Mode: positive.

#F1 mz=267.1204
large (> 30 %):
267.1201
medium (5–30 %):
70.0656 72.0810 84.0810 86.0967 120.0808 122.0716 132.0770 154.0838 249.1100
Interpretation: Precursor loses H2O to 249.1100. Tentative formulas, best first: C10H15N6O3+ (score 0.74, explains 70%). The first would be C10H14N6O3 as [M+H]+. If C10H15N6O3+: main product ions: 249.1100 C10H13N6O2+, 132.0770 C4H10N3O2+, 122.0716 C6H8N3+, 86.0967 C5H12N+, 84.0810 C5H10N+, 72.0810 C4H10N+, 70.0656 C4H8N+. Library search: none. Observed at 2.0 min.

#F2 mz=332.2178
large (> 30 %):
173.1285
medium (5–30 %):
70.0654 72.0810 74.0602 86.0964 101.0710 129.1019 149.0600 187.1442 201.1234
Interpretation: Ion C15H30N3O5+, likely [M+H]+ of C15H29N3O5; structure open. Class: Carboxylic acids and derivatives. Confidence 0.99. Observed at 2.1 min.
Candidates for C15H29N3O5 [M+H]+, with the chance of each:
Thr-Val-Ile, CCC(C)C(NC(=O)C(NC(=O)C(N)C(C)O)C(C)C)C(=O)O (0.19)
Thr-Val-Leu, CC(C)CC(NC(=O)C(NC(=O)C(N)C(C)O)C(C)C)C(=O)O (0.17)
other (0.64)
Peak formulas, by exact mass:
201.1234: C9H17N2O3+
187.1442: C9H19N2O2+
173.1285: C8H17N2O2+
149.0600: C9H9O2+
129.1019: C6H13N2O+
101.0710: C4H9N2O+
86.0964: C5H12N+
74.0602: C3H8NO+
72.0810: C4H10N+
70.0654: C4H8N+

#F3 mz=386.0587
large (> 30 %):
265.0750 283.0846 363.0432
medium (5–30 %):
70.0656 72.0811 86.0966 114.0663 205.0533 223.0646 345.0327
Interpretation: Low-mass fragments fit 114.0663 C4H8N3O+, 86.0966 C5H12N+, 72.0811 C4H10N+, 70.0656 C4H8N+. No formula scored well. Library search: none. Observed at 2.1 min.

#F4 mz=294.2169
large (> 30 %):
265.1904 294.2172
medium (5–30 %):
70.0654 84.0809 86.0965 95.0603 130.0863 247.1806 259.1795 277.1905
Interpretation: Tentative composition C16H28N3O2+. A better scan would help confirm this. Confidence 0.71. Observed at 2.1 min.
Peak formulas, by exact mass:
294.2172: C16H28N3O2+ precursor
277.1905: C16H25N2O2+
265.1904: C15H25N2O2+
247.1806: C15H23N2O+
130.0863: C6H12NO2+
95.0603: C5H7N2+
86.0965: C5H12N+
84.0809: C5H10N+
70.0654: C4H8N+

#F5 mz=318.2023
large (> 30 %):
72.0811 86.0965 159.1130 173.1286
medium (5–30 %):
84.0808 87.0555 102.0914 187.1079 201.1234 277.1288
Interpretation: Tentatively Ser-Val-Leu, CC(C)CC(NC(=O)C(NC(=O)C(N)CO)C(C)C)C(=O)O or a related isomer (C14H27N3O5, [M+H]+). Confidence 0.52. Observed at 2.1 min.
Candidates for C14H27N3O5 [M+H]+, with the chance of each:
Ser-Val-Ile, CCC(C)C(NC(=O)C(NC(=O)C(N)CO)C(C)C)C(=O)O (0.20)
Ser-Val-Leu, CC(C)CC(NC(=O)C(NC(=O)C(N)CO)C(C)C)C(=O)O (0.15)
Ser-Leu-Val, CC(C)CC(NC(=O)C(N)CO)C(=O)NC(C(=O)O)C(C)C (0.07)
other (0.58)
Peak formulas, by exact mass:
201.1234: C9H17N2O3+
187.1079: C8H15N2O3+
173.1286: C8H17N2O2+
159.1130: C7H15N2O2+
102.0914: C5H12NO+
87.0555: C3H7N2O+
86.0965: C5H12N+
84.0808: C5H10N+
72.0811: C4H10N+

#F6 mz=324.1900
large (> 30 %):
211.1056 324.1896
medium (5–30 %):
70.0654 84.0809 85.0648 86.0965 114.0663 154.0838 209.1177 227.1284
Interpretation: Ion C14H27N3NaO4+, likely [M+Na]+ of C14H27N3O4; structure open. A better scan would help confirm this. Confidence 0.84. Observed at 2.1 min.
Candidates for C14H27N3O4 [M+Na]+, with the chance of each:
Leu-Ala-Val, CC(C)CC(N)C(=O)NC(C)C(=O)NC(C(=O)O)C(C)C (0.07)
Ile-Ala-Val, CCC(C)C(N)C(=O)NC(C)C(=O)NC(C(=O)O)C(C)C (0.06)
Ala-Leu-Val, CC(C)CC(NC(=O)C(C)N)C(=O)NC(C(=O)O)C(C)C (0.05)
Ala-Ile-Val, CCC(C)C(NC(=O)C(C)N)C(=O)NC(C(=O)O)C(C)C (0.04)
other (0.78)
Peak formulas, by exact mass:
324.1896: C14H27N3NaO4+ precursor
227.1284: C12H19O4+
211.1056: C8H16N2NaO3+
209.1177: C12H17O3+
154.0838: C6H13NNaO2+
114.0663: C4H8N3O+
86.0965: C5H12N+
85.0648: C5H9O+
84.0809: C5H10N+
70.0654: C4H8N+

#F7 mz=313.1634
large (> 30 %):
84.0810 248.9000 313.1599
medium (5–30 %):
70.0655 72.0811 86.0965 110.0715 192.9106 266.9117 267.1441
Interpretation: Low-mass fragments fit 110.0715 C5H8N3+, 86.0965 C5H12N+, 84.0810 C5H10N+, 72.0811 C4H10N+, 70.0655 C4H8N+. Often a marker: 110.0715 (histidine immonium), 86.0965 (leucine or isoleucine immonium), 84.0810 (lysine or pipecolate immonium); isomers are possible. No formula scored well. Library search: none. Observed at 2.1 min.

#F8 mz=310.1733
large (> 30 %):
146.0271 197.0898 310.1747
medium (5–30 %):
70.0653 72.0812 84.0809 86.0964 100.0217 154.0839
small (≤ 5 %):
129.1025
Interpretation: Ion C13H25N3NaO4+, likely [M+Na]+ of C13H25N3O4; structure open. Observed at 2.1 min.
